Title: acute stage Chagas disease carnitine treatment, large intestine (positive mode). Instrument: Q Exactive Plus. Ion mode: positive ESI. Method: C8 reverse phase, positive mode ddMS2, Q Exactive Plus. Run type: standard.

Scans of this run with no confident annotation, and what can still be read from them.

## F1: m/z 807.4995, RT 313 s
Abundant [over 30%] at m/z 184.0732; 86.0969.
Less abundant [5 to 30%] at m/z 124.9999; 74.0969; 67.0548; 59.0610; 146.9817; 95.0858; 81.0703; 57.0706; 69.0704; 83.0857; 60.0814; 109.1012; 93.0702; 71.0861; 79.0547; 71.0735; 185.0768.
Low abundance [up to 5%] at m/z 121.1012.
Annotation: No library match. No confident formula. Fragments with one fitting formula: 109.1012 C8H13+, 95.0858 C7H11+, 93.0702 C7H9+, 86.0969 C5H12N+, 83.0857 C6H11+, 81.0703 C6H9+, 79.0547 C6H7+, 74.0969 C4H12N+, 71.0861 C5H11+, 69.0704 C5H9+, 67.0548 C5H7+, 60.0814 C3H10N+, 59.0610 C2H7N2+, 57.0706 C4H9+.

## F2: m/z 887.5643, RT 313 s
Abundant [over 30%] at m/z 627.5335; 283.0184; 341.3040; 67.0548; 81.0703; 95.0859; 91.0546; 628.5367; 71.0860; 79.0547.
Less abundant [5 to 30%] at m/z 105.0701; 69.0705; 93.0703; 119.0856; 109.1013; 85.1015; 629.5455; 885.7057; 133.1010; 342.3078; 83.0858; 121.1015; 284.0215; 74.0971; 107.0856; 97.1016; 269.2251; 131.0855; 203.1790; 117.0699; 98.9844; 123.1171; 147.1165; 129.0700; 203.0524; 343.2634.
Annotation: Ion formula probably C55H75N4O6+. This scan alone may not settle the call.
Annotated peaks: 67.0548 = C5H7+ | 69.0705 = C5H9+ | 71.0860 = C5H11+ | 74.0971 = C4H12N+ | 79.0547 = C6H7+ | 81.0703 = C6H9+ | 83.0858 = C6H11+ | 85.1015 = C6H13+ | 91.0546 = C7H7+ | 93.0703 = C7H9+ | 95.0859 = C7H11+ | 97.1016 = C7H13+ | 105.0701 = C8H9+ | 107.0856 = C8H11+ | 109.1013 = C8H13+ | 117.0699 = C9H9+ | 119.0856 = C9H11+ | 121.1015 = C9H13+ | 123.1171 = C9H15+ | 129.0700 = C10H9+ | 131.0855 = C10H11+ | 133.1010 = C10H13+ | 147.1165 = C11H15+ | 203.1790 = C15H23+ | 343.2634 = C23H35O2+
Candidates for C55H74N4O6 [M+H]+, with the chance of each: Bacteriochlorophyll B, CC=C1c2cc3[nH]c4c(c3C)C(=O)C(C(=O)OC)c4c3nc(cc4[nH]c(cc(n2)C1C)c(C(C)=O)c4C)C(C)C3CCC(=O)OCC=C(C)CCCC(C)CCCC(C)CCCC(C)C: 0.12 | C=Cc1c2[nH]c(c1C)C=C1NC(=C3c4[nH]c(c(C)c4C(=O)C3C(=O)OC)C=c3[nH]c(c(C=O)c3CC)=C2)C(CCC(=O)OCC=C(C)CCCC(C)CCCC(C)CCCC(C)C)C1C: 0.03 | none of these: 0.85

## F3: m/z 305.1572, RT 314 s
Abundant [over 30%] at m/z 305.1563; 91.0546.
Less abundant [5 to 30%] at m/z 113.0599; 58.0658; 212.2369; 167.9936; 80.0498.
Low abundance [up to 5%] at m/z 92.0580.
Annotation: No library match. No confident formula. Fragments with one fitting formula: 113.0599 C6H9O2+, 91.0546 C7H7+, 80.0498 C5H6N+, 58.0658 C3H8N+. Commonly read as 91.0546 (benzyl or tropylium), though other structures fit.

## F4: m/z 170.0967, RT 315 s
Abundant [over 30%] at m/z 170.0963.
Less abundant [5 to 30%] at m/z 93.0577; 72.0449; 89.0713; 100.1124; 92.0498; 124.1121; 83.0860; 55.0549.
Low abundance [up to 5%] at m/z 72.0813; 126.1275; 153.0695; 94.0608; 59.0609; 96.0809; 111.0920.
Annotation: Ion formula C12H12N+; adduct and structure open.

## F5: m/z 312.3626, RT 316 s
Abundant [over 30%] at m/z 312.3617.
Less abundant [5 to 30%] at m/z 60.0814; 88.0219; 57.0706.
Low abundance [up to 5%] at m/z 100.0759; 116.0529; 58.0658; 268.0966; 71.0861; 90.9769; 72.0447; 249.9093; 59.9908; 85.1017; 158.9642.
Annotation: [M]+ of C21H46N; a weak lead is trimethyl(octadecyl)azanium, CCCCCCCCCCCCCCCCCC[N+](C)(C)C or something close to it. Likely class: Organonitrogen compounds.
Annotated peaks: 57.0706 = C4H9+ | 58.0658 = C3H8N+ | 60.0814 = C3H10N+ | 71.0861 = C5H11+ | 85.1017 = C6H13+ | 312.3617 = C21H46N+ precursor
Candidates for C21H46N [M]+, with the chance of each: trimethyl(octadecyl)azanium, CCCCCCCCCCCCCCCCCC[N+](C)(C)C: 0.67 | none of these: 0.33

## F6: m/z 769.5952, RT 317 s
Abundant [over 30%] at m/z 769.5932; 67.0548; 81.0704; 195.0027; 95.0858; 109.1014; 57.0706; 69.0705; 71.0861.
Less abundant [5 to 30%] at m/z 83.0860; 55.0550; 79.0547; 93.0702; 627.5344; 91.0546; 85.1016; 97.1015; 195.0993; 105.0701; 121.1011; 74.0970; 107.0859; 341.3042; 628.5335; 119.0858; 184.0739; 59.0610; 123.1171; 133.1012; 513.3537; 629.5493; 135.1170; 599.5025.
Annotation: Tentatively the lipid PC O-36:4 (C44H82NO7P, [M+H]+). The selected precursor is its M+1 isotope peak.

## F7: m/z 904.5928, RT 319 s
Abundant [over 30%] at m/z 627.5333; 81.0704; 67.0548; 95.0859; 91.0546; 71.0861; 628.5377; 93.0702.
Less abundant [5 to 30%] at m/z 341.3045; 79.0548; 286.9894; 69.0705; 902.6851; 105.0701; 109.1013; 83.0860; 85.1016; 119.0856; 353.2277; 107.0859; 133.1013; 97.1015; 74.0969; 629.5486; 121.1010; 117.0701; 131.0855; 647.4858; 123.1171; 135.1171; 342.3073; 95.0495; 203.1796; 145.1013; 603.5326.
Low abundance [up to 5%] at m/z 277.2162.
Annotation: Ion formula probably C47H87NO13P+.
Annotated peaks: 67.0548 = C5H7+ | 69.0705 = C5H9+ | 71.0861 = C5H11+ | 79.0548 = C6H7+ | 81.0704 = C6H9+ | 83.0860 = C6H11+ | 85.1016 = C6H13+ | 91.0546 = C7H7+ | 93.0702 = C7H9+ | 95.0495 = C6H7O+ | 95.0859 = C7H11+ | 97.1015 = C7H13+ | 105.0701 = C8H9+ | 107.0859 = C8H11+ | 109.1013 = C8H13+ | 117.0701 = C9H9+ | 119.0856 = C9H11+ | 121.1010 = C9H13+ | 123.1171 = C9H15+ | 131.0855 = C10H11+ | 133.1013 = C10H13+ | 135.1171 = C10H15+ | 145.1013 = C11H13+ | 203.1796 = C15H23+ | 277.2162 = C18H29O2+ | 341.3045 = C21H41O3+ | 353.2277 = C27H29+

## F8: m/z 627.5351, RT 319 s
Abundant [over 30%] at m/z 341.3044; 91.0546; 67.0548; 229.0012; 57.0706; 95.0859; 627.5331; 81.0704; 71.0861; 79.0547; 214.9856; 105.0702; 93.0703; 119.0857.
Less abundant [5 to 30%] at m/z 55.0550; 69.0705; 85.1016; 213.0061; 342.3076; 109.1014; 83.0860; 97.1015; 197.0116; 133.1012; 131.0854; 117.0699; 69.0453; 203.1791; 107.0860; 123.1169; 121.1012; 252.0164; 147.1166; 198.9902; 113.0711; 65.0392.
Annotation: Ion formula probably C41H71O4+.
Annotated peaks: 55.0550 = C4H7+ | 57.0706 = C4H9+ | 65.0392 = C5H5+ | 67.0548 = C5H7+ | 69.0705 = C5H9+ | 71.0861 = C5H11+ | 79.0547 = C6H7+ | 81.0704 = C6H9+ | 83.0860 = C6H11+ | 85.1016 = C6H13+ | 91.0546 = C7H7+ | 93.0703 = C7H9+ | 95.0859 = C7H11+ | 97.1015 = C7H13+ | 105.0702 = C8H9+ | 107.0860 = C8H11+ | 109.1014 = C8H13+ | 117.0699 = C9H9+ | 119.0857 = C9H11+ | 121.1012 = C9H13+ | 123.1169 = C9H15+ | 131.0854 = C10H11+ | 133.1012 = C10H13+ | 147.1166 = C11H15+ | 203.1791 = C15H23+ | 341.3044 = C21H41O3+ | 627.5331 = C41H71O4+ precursor

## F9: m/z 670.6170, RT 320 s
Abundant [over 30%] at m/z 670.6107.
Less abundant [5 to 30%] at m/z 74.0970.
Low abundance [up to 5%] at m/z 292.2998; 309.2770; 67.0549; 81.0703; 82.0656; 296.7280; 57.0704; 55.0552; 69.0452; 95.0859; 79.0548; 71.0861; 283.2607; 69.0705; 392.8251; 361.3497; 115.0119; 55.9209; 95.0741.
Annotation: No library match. No confident formula. Fragments with one fitting formula: 95.0859 C7H11+, 82.0656 C5H8N+, 81.0703 C6H9+, 79.0548 C6H7+, 74.0970 C4H12N+, 71.0861 C5H11+, 69.0705 C5H9+, 69.0452 C3H5N2+, 67.0549 C5H7+, 57.0704 C4H9+.

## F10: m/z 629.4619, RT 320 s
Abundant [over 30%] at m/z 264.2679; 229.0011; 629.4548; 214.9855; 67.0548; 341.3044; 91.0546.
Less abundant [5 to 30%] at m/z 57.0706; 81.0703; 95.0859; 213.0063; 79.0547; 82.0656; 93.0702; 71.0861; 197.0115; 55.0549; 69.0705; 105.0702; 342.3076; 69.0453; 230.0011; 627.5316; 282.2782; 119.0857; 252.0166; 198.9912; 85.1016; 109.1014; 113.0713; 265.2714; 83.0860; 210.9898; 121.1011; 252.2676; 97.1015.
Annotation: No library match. No confident formula. Fragments with one fitting formula: 121.1011 C9H13+, 119.0857 C9H11+, 113.0713 C5H9N2O+, 109.1014 C8H13+, 105.0702 C8H9+, 97.1015 C7H13+, 95.0859 C7H11+, 93.0702 C7H9+, 91.0546 C7H7+, 85.1016 C6H13+, 83.0860 C6H11+, 82.0656 C5H8N+, 81.0703 C6H9+, 79.0547 C6H7+, 71.0861 C5H11+, 69.0705 C5H9+, 69.0453 C3H5N2+, 67.0548 C5H7+, 57.0706 C4H9+, 55.0549 C4H7+. Commonly read as 91.0546 (benzyl or tropylium), though other structures fit.

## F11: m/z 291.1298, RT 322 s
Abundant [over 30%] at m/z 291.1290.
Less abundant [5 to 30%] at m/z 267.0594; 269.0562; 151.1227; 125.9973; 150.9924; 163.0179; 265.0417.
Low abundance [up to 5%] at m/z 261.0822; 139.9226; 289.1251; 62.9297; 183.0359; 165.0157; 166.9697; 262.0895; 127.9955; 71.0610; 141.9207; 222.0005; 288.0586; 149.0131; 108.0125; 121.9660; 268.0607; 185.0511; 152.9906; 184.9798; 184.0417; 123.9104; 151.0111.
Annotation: Ion formula C20H20P+; adduct and structure open.

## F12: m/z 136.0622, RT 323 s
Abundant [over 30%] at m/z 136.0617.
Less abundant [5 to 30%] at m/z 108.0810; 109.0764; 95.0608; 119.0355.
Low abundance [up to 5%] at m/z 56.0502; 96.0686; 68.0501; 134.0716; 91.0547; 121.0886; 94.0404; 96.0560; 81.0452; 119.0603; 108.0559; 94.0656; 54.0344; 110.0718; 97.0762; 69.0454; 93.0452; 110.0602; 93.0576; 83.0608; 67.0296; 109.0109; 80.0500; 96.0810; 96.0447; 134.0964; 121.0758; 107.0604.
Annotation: Ion formula C5H6N5+; adduct and structure open.

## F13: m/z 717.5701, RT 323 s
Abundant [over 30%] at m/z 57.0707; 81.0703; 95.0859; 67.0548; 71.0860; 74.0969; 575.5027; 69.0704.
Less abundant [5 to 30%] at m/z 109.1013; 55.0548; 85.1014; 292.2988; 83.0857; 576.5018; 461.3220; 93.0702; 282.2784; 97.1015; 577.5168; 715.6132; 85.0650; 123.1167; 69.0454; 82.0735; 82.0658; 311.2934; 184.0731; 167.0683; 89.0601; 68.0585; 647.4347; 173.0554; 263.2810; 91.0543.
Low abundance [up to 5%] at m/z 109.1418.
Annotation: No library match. No confident formula. Fragments with one fitting formula: 173.0554 C6H9N2O4+, 123.1167 C9H15+, 109.1013 C8H13+, 97.1015 C7H13+, 95.0859 C7H11+, 93.0702 C7H9+, 91.0543 C7H7+, 89.0601 C4H9O2+, 85.1014 C6H13+, 85.0650 C5H9O+, 83.0857 C6H11+, 82.0658 C5H8N+, 81.0703 C6H9+, 74.0969 C4H12N+, 71.0860 C5H11+, 69.0704 C5H9+, 69.0454 C3H5N2+, 67.0548 C5H7+, 57.0707 C4H9+, 55.0548 C4H7+.

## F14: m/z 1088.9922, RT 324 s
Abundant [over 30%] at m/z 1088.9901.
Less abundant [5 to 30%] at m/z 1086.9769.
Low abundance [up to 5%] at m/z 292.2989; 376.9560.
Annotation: Ion formula C70H131NNaO5+; adduct and structure open. Another ion of the same compound would help confirm this.

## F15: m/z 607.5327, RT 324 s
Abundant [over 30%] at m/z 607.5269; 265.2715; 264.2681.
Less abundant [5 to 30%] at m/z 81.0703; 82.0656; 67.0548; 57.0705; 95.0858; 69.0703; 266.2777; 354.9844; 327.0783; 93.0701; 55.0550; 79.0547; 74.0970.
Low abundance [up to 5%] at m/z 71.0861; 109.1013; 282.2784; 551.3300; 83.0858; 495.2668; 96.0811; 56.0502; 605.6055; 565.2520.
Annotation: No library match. No confident formula. Fragments with one fitting formula: 109.1013 C8H13+, 95.0858 C7H11+, 93.0701 C7H9+, 83.0858 C6H11+, 82.0656 C5H8N+, 81.0703 C6H9+, 79.0547 C6H7+, 74.0970 C4H12N+, 71.0861 C5H11+, 69.0703 C5H9+, 67.0548 C5H7+, 57.0705 C4H9+, 55.0550 C4H7+.

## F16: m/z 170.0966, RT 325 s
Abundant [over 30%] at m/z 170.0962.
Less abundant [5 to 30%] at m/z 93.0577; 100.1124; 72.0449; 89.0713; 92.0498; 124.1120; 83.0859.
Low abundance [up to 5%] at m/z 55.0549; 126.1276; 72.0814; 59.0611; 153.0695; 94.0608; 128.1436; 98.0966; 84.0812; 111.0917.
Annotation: Ion formula C12H12N+; adduct and structure open.
